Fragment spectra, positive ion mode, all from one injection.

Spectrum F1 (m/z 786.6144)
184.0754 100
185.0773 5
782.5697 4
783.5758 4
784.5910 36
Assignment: Composition C44H85NO8P+; not identified further. A better scan would help confirm this. Estimated probability 0.94. tR 7.2 min.

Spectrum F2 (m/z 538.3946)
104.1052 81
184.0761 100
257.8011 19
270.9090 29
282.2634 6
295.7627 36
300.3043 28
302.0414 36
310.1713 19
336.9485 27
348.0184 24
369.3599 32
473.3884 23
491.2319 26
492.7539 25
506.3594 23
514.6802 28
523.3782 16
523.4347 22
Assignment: Tentative composition C27H57NO7P+. A better scan would help confirm this. tR 7.2 min.

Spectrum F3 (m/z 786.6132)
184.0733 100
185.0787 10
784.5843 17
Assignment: Composition C44H85NO8P+; not identified further. A better scan would help confirm this. Estimated probability 0.96. tR 7.2 min.
Annotated peaks: m/z 184.0733 C5H15NO4P+

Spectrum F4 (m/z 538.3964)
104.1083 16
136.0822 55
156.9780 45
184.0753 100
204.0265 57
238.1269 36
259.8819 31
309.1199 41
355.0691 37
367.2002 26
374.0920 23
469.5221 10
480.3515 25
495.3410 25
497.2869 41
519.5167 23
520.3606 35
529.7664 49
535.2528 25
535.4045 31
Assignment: Tentative composition C27H57NO7P+. A better scan would help confirm this. tR 7.2 min.

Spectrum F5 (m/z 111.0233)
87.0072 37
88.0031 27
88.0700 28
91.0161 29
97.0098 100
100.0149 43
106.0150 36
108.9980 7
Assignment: Precursor loses HF to 91.0161. No formula scored well. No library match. tR 7.3 min.

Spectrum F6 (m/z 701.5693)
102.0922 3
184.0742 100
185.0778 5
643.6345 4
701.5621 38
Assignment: Tentatively the lipid SM 34:2;O2 (C39H77N2O6P, [M+H]+). Estimated probability 0.70. tR 7.3 min.
Annotated peaks: m/z 184.0742 C5H15NO4P+; m/z 701.5621 precursor

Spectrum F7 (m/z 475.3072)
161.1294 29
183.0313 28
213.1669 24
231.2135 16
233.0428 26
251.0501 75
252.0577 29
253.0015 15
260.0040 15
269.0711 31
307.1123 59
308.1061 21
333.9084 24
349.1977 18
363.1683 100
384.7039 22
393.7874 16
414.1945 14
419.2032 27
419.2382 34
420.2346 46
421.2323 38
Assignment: Tentative composition C28H43O6+. Much of the strong signal is not assigned to this ion. tR 7.3 min.

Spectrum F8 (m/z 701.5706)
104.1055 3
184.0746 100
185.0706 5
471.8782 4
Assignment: Tentatively the lipid SM 34:2;O2 (C39H77N2O6P, [M+H]+). A better scan would help confirm this. Estimated probability 0.69. tR 7.4 min.

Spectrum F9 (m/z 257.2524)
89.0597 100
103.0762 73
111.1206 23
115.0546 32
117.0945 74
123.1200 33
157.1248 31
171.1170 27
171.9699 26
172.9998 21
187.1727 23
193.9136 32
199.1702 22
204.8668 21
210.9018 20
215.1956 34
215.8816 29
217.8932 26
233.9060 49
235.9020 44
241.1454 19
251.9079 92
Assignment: Tentative composition C16H33O2+. A better scan would help confirm this. tR 7.4 min.

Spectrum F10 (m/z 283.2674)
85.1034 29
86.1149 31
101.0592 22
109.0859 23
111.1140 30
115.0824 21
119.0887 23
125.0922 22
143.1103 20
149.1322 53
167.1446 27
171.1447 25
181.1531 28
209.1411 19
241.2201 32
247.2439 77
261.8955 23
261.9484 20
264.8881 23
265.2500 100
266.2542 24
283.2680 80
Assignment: Precursor loses 2 H2O to 247.2439, C3H6 to 241.2201. By mass alone: 85.1034 C6H13+. No formula scored well. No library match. tR 7.5 min.

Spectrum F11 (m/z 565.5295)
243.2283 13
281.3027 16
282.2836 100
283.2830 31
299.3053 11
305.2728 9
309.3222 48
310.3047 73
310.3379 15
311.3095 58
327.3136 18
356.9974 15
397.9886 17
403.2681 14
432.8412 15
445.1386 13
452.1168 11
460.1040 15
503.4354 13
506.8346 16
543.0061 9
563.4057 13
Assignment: Tentative composition C36H69O4+. A better scan would help confirm this. Much of the strong signal is not assigned to this ion. tR 7.5 min.

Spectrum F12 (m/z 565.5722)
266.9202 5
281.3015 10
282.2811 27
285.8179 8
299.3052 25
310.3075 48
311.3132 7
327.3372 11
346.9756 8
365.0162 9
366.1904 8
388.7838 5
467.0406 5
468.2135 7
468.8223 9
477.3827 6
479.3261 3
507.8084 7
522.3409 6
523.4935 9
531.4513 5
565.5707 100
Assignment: Composition C36H73N2O2+; not identified further. A better scan would help confirm this. tR 7.6 min.

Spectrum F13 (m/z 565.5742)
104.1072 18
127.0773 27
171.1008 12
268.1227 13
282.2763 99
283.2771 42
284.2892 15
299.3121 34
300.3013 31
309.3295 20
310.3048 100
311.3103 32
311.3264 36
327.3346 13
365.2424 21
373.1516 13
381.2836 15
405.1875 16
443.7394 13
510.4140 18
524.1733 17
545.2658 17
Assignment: Composition C36H73N2O2+; not identified further. A better scan would help confirm this. Much of the strong signal is not assigned to this ion. tR 7.6 min.

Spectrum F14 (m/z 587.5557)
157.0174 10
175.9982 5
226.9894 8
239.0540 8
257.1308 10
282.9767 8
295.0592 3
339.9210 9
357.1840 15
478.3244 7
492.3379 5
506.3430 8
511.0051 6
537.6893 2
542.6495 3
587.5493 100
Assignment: Composition C36H72N2NaO2+; not identified further. This ion alone may not settle the call. tR 7.7 min.

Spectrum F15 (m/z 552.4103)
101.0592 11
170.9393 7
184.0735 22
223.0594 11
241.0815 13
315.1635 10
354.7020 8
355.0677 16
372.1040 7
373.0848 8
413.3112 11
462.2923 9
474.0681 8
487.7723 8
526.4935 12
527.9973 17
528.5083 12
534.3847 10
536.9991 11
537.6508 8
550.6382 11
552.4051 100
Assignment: Tentative composition C28H59NO7P+. A better scan would help confirm this. tR 7.8 min.

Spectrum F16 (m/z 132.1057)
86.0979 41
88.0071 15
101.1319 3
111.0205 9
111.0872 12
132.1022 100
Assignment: No formula scored well. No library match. tR 8.3 min.

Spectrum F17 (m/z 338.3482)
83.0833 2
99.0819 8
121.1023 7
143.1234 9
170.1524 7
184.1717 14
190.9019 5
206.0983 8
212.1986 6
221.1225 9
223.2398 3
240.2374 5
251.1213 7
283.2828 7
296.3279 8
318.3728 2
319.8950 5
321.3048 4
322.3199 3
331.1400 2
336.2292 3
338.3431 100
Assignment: Tentative composition C22H44NO+. A better scan would help confirm this. tR 8.3 min.

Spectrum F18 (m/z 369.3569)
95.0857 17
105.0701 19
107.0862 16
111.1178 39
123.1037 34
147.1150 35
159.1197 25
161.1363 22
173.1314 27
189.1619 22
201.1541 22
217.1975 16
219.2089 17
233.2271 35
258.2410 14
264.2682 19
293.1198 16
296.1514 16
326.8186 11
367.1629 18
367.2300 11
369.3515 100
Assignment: Tentative composition C27H45+. The call may need more than this one scan. tR 8.3 min.

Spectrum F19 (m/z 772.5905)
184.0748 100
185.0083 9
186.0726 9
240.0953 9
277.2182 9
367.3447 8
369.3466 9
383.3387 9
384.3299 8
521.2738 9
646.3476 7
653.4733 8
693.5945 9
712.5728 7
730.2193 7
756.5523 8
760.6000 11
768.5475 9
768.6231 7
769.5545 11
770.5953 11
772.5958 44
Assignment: Tentative composition C43H83NO8P+. Estimated probability 0.74. tR 8.3 min.
Annotated peaks: m/z 277.2182 C18H29O2+; m/z 384.3299 C26H42NO+; m/z 756.5523 C42H79NO8P+; m/z 772.5958 precursor

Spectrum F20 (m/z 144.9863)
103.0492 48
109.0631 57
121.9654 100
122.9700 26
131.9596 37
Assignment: Likely inorganic or metal-containing ion. A better scan would help confirm this. Estimated probability 0.69. tR 8.4 min.

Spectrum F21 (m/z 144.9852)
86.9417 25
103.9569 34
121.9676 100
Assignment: Tentative composition C5H2N2NaS+. A better scan would help confirm this. Much of the strong signal is not assigned to this ion. tR 8.4 min.

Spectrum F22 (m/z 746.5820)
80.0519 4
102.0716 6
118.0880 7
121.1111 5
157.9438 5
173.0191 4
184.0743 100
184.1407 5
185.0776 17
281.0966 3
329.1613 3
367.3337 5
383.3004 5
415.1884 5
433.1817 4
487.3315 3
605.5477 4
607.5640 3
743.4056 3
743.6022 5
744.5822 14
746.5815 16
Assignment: Ion C41H81NO8P+, likely [M+H]+ of C41H80NO8P; structure open. Class: Glycerophospholipids. A better scan would help confirm this. Estimated probability 0.80. tR 8.4 min.
Annotated peaks: m/z 118.0880 C5H12NO2+; m/z 184.0743 C5H15NO4P+; m/z 367.3337 C27H43+; m/z 383.3004 C26H39O2+; m/z 746.5815 precursor

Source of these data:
Source: Homo sapiens
MS platform: maXis
Study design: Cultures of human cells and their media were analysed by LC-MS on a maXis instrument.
Preparation in this study: Extraction followed a lab SOP for saliva extraction; LC-MS/MS on a maXis instrument.
Method: maXis
Material: cell culture
Project: Human cell cultures
Tags: cell cultures, media
